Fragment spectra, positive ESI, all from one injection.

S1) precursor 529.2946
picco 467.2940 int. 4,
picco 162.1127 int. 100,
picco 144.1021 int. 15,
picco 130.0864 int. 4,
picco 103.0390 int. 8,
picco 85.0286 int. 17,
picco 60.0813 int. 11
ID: Ranked ion formulas (unconfirmed): C26H45N2O7S+, score 0.60. If C26H45N2O7S+: assigned ions: 467.2940 C25H43N2O4S+, 162.1127 C7H16NO3+, 144.1021 C7H14NO2+, 130.0864 C6H12NO2+, 103.0390 C4H7O3+, 85.0286 C4H5O2+, 60.0813 C3H10N+. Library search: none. Elutes at 3.5 min.

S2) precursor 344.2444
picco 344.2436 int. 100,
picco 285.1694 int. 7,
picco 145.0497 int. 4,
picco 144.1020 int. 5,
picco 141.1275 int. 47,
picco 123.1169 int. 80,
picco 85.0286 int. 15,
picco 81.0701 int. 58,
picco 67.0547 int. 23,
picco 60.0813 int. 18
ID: Ion C18H34NO5+, likely [M+H]+ of C18H33NO5; structure open. Confidence 0.86. Elutes at 3.5 min.
Fragment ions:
- m/z 60.0813 C3H10N+
- m/z 67.0547 C5H7+
- m/z 81.0701 C6H9+
- m/z 85.0286 C4H5O2+
- m/z 123.1169 C9H15+
- m/z 141.1275 C9H17O+
- m/z 144.1020 C7H14NO2+
- m/z 145.0497 C6H9O4+
- m/z 285.1694 C15H25O5+ loss of C3H9N
- m/z 344.2436 C18H34NO5+ precursor

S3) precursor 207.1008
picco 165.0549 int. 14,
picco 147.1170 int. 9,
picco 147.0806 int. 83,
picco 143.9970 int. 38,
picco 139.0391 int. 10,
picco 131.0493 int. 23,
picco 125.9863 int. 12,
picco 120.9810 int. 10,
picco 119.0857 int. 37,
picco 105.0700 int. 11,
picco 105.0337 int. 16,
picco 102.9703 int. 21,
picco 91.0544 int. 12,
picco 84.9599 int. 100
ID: Best ion formula, uncertain: C12H15O3+. Confidence 0.76. Elutes at 3.4 min.
Fragment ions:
- m/z 91.0544 C7H7+
- m/z 105.0337 C7H5O+
- m/z 105.0700 C8H9+
- m/z 119.0857 C9H11+ loss of C3H4O3
- m/z 131.0493 C9H7O+ loss of C3H8O2
- m/z 139.0391 C7H7O3+ loss of C5H8
- m/z 147.0806 C10H11O+ loss of C2H4O2
- m/z 165.0549 C9H9O3+ loss of C3H6
Ranked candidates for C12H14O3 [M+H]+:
- 0.08 CC(=O)C=CC=CC=CC1CCC(=O)O1 (in silico)
- 0.07 1,3a,4,6,7,8a,9,9a-octahydroazuleno[6,7-b]furan-2,8-dione, O=C1CC2CC3C(=O)CCC3=CCC2O1
- 0.03 3a,4,5,6,9,10-hexahydro-1H-benzo[d][1]benzofuran-2,8-dione, O=C1C=C2CCCC3OC(=O)CC23CC1
- 0.82 none of these

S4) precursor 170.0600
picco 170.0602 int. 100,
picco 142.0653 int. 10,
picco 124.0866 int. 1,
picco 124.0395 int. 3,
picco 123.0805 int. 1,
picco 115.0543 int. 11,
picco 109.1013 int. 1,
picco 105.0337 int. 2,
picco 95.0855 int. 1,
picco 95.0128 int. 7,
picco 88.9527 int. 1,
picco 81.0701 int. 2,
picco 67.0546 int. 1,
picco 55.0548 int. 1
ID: Composition C11H8NO+; not identified further. This scan alone may not settle the call. Confidence 0.98. Elutes at 3.4 min.
Fragment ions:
- m/z 105.0337 C7H5O+ loss of C4H3N
- m/z 115.0543 C9H7+ loss of C2HNO
- m/z 142.0653 C10H8N+ loss of CO
- m/z 170.0602 C11H8NO+ precursor
Ranked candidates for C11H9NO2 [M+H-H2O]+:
- 0.30 Indoleacrylic acid, O=C(O)C=Cc1c[nH]c2ccccc12
- 0.03 3-amino-2-naphthoic acid, Nc1cc2ccccc2cc1C(=O)O
- 0.67 none of these

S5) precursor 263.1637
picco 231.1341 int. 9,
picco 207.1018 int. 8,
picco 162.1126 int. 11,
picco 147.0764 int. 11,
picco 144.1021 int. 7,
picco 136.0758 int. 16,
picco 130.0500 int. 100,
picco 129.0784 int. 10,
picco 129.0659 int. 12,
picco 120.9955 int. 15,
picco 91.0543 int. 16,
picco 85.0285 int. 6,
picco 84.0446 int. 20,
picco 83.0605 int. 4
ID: Composition C16H23O3+; not identified further. This scan alone may not settle the call. Much of the strong signal is not assigned to this ion. Elutes at 3.5 min.

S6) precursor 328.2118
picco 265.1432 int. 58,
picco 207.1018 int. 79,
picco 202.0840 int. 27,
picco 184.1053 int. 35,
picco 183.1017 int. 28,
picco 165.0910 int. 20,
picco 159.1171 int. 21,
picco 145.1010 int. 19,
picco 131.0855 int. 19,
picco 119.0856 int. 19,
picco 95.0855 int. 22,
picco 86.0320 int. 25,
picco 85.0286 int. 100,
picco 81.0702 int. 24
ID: Best ion formula, uncertain: C17H30NO5+. Confidence 0.53. Elutes at 3.4 min.
Fragment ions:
- m/z 81.0702 C6H9+
- m/z 85.0286 C4H5O2+
- m/z 95.0855 C7H11+
- m/z 119.0856 C9H11+
- m/z 131.0855 C10H11+
- m/z 145.1010 C11H13+
- m/z 159.1171 C12H15+
- m/z 165.0910 C10H13O2+
- m/z 183.1017 C10H15O3+
- m/z 265.1432 C15H21O4+ loss of C2H9NO

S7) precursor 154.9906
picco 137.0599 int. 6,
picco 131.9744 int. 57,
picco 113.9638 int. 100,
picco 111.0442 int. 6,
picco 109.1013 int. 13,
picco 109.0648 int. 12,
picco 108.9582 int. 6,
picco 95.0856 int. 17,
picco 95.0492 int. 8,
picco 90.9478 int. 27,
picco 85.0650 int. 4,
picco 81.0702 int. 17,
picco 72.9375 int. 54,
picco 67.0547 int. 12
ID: Likely inorganic or metal-containing ion. Confidence 0.80. Elutes at 3.4 min.

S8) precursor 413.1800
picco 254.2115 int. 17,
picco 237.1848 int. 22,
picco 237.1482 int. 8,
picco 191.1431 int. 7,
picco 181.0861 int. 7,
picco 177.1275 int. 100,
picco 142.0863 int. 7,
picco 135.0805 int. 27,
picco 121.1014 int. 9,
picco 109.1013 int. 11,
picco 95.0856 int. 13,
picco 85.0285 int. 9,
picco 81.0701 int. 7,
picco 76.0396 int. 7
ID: Fragments with one fitting formula: 142.0863 C7H12NO2+, 135.0805 C9H11O+, 121.1014 C9H13+, 109.1013 C8H13+, 95.0856 C7H11+, 85.0285 C4H5O2+, 81.0701 C6H9+, 76.0396 C2H6NO2+. Formula: undetermined. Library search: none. Elutes at 3.5 min.

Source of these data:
Organism or sample type: Homo sapiens
Acquired on: Q Exactive
Study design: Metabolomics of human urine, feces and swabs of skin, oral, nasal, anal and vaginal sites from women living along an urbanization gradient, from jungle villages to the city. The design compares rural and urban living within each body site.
Method: C18 positive ESI, Q Exactive
Extract: methanol
Material: urine
Clinical group: healthy
Data set: Amerindians UrbanizationGradient
